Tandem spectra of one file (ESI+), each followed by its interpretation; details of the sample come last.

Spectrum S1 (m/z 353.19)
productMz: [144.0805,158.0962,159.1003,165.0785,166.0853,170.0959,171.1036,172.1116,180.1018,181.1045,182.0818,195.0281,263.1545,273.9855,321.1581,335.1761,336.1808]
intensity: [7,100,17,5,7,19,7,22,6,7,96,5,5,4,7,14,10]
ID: Fragments with one fitting formula: 158.0962 C11H12N+, 144.0805 C10H10N+. RT 190 s.

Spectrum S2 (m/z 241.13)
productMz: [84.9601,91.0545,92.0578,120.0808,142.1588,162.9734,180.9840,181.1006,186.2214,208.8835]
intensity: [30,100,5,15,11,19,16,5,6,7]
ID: Fragments with one fitting formula: 120.0808 C8H10N+, 91.0545 C7H7+. RT 223 s.

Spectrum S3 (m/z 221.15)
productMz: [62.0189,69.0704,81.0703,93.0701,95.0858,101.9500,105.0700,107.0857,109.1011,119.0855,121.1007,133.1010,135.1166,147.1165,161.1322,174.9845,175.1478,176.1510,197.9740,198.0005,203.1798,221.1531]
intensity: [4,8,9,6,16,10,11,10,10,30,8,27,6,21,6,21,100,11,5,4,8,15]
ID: Fragments with one fitting formula: 109.1011 C8H13+, 95.0858 C7H11+, 81.0703 C6H9+, 69.0704 C5H9+. RT 220 s.

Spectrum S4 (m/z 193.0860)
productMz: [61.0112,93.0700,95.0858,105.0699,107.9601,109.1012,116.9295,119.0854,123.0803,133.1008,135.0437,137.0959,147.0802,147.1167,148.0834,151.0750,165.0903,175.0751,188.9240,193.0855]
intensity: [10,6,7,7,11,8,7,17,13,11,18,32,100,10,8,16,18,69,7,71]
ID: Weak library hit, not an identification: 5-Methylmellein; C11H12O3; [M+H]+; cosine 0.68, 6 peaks. Fragments with one fitting formula: 147.0802 C10H11O+, 137.0959 C9H13O+, 123.0803 C8H11O+, 119.0854 C9H11+, 105.0699 C8H9+, 95.0858 C7H11+, 93.0700 C7H9+. RT 193 s.

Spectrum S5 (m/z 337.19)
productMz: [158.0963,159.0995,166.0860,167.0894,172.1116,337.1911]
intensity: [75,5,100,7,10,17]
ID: Fragments with one fitting formula: 158.0963 C11H12N+. RT 188 s.

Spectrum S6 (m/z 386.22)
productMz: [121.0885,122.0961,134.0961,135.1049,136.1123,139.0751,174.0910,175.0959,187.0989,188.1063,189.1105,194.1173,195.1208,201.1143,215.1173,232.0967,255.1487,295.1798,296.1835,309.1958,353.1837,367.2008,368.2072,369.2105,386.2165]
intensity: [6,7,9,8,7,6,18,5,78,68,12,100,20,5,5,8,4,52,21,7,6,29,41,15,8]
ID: Fragments with one fitting formula: 136.1123 C9H14N+, 134.0961 C9H12N+. RT 184 s.

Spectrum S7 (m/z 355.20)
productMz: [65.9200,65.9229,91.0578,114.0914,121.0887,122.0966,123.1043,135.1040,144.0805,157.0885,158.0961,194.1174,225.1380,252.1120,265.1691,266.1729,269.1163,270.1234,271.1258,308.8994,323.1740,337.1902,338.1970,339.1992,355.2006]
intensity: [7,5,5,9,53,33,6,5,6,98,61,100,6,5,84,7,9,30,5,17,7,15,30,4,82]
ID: Fragments with one fitting formula: 122.0966 C8H12N+, 114.0914 C6H12NO+. RT 185 s.

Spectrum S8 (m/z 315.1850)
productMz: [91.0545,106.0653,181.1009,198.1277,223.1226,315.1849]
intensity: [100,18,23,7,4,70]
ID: Fragments with one fitting formula: 106.0653 C7H8N+, 91.0545 C7H7+. RT 220 s.

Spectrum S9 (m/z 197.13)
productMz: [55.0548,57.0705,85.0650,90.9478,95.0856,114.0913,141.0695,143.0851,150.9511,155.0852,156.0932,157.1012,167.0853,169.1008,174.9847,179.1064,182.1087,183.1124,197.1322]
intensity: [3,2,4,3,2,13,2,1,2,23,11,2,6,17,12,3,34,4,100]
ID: Fragments with one fitting formula: 114.0913 C6H12NO+, 85.0650 C5H9O+. RT 211 s.

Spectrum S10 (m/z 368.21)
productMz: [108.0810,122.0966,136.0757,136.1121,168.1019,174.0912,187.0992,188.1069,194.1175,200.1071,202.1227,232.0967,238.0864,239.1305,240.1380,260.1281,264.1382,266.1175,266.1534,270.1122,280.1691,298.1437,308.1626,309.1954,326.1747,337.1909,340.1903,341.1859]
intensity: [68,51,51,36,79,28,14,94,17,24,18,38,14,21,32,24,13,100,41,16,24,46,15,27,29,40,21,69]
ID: Fragments with one fitting formula: 174.0912 C11H12NO+, 136.1121 C9H14N+, 136.0757 C8H10NO+, 122.0966 C8H12N+, 108.0810 C7H10N+. RT 186 s.

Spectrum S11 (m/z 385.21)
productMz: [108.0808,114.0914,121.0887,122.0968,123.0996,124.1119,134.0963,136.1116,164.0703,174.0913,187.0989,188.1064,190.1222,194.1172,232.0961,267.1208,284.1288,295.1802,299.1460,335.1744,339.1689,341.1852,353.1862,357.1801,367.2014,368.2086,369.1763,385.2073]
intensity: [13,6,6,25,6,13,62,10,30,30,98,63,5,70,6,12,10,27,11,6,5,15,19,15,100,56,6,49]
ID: Fragments with one fitting formula: 134.0963 C9H12N+, 124.1119 C8H14N+, 122.0968 C8H12N+, 114.0914 C6H12NO+, 108.0808 C7H10N+. RT 182 s.

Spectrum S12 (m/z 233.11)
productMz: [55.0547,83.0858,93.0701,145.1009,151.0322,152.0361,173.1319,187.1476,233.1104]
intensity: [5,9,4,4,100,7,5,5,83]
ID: Unassigned. RT 206 s.

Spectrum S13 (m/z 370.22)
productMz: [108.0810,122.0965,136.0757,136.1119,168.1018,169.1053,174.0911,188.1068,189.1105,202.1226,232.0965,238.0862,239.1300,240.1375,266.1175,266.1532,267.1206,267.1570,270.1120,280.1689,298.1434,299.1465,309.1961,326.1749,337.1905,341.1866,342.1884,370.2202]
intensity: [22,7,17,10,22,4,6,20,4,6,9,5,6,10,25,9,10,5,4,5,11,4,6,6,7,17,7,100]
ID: Ion C22H29N2O3+, likely [M+H]+ of C22H28N2O3; structure open. What was isolated is the M+1 isotope of that ion. (p = 0.88). RT 185 s.

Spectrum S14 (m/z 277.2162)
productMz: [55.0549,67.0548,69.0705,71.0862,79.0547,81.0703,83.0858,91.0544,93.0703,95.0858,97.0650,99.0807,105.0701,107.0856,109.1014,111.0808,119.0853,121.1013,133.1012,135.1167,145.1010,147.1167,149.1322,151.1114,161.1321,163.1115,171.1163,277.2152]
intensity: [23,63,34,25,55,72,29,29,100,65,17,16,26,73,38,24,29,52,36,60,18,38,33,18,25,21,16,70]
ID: Fragments with one fitting formula: 163.1115 C11H15O+, 147.1167 C11H15+, 145.1010 C11H13+, 135.1167 C10H15+, 133.1012 C10H13+, 119.0853 C9H11+, 111.0808 C7H11O+, 109.1014 C8H13+, 107.0856 C8H11+, 105.0701 C8H9+, 99.0807 C6H11O+, 97.0650 C6H9O+, 95.0858 C7H11+, 93.0703 C7H9+, 91.0544 C7H7+, 83.0858 C6H11+, 81.0703 C6H9+, 79.0547 C6H7+. RT 214 s.

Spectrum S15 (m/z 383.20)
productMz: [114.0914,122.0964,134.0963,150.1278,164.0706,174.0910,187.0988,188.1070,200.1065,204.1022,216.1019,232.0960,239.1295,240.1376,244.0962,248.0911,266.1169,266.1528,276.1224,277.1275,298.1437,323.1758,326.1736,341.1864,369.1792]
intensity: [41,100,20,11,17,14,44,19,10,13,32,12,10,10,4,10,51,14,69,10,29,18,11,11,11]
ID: Fragments with one fitting formula: 174.0910 C11H12NO+, 150.1278 C10H16N+, 134.0963 C9H12N+, 122.0964 C8H12N+, 114.0914 C6H12NO+. RT 183 s.

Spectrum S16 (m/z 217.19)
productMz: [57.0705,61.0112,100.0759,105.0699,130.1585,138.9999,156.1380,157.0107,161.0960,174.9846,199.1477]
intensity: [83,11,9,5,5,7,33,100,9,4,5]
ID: Fragments with one fitting formula: 156.1380 C9H18NO+, 100.0759 C5H10NO+. RT 205 s.

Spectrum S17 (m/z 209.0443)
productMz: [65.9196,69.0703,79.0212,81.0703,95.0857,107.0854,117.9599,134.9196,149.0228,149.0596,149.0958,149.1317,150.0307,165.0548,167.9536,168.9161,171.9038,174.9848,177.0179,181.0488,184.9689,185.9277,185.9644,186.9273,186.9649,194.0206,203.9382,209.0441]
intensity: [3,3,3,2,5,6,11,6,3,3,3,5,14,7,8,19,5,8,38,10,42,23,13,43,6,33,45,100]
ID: Fragments with one fitting formula: 81.0703 C6H9+, 69.0703 C5H9+. RT 212 s.

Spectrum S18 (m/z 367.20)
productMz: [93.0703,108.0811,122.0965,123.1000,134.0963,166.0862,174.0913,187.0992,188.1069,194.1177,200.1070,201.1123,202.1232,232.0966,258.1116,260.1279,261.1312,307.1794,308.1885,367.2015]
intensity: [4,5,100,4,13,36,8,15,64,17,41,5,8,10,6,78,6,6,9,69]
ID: Fragments with one fitting formula: 134.0963 C9H12N+, 122.0965 C8H12N+. RT 186 s.

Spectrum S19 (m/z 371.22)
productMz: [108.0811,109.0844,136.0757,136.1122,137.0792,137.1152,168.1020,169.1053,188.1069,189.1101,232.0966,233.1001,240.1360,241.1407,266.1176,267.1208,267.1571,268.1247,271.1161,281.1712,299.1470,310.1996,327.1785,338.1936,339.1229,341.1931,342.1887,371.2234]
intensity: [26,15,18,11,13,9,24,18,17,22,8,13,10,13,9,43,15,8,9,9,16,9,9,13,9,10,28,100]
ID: Fragments with one fitting formula: 168.1020 C9H14NO2+, 136.1122 C9H14N+, 136.0757 C8H10NO+, 108.0811 C7H10N+. RT 186 s.

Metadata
Organism or sample type: Euphorbiaceae
Instrument: Q-Exactive Plus
Preparation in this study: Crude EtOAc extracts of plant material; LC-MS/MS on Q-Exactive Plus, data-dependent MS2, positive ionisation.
Sample metadata: material: plant crude extract; setting: New Caledonia; method: Q-Exactive Plus, ddMS2, positive mode; extract: ethyl acetate
Project: New Caledonian Euphorbiaceae part2
Accession: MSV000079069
